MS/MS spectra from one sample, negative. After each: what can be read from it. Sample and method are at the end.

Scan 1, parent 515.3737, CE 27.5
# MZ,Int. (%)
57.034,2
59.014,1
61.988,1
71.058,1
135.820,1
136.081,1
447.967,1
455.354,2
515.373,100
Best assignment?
Ion formula probably C32H51O5-.
Annotated peaks: 57.034: C3H5O-; 59.014: C2H3O2-; 455.354: C30H47O3- (C2H4O2 lost); 515.373: C32H51O5- precursor

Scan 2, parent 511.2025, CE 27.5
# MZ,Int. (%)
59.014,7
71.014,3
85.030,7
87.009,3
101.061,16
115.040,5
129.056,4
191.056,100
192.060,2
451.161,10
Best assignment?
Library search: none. No formula scored well. Low-mass fragments fit 115.040 C5H7O3-, 101.061 C5H9O2-, 85.030 C4H5O2-, 59.014 C2H3O2-.

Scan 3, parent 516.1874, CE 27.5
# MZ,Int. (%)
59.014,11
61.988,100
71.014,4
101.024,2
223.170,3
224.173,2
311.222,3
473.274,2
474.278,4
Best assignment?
Ion formula probably C26H30NO10-.
Annotated peaks: 59.014: C2H3O2-; 71.014: C3H3O2-

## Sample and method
Study organism: Forsythia viridissima
Instrument: Q Exactive
Title: Reference metabolome of Forsythia viridissima, several tissues, redundant spectra removed
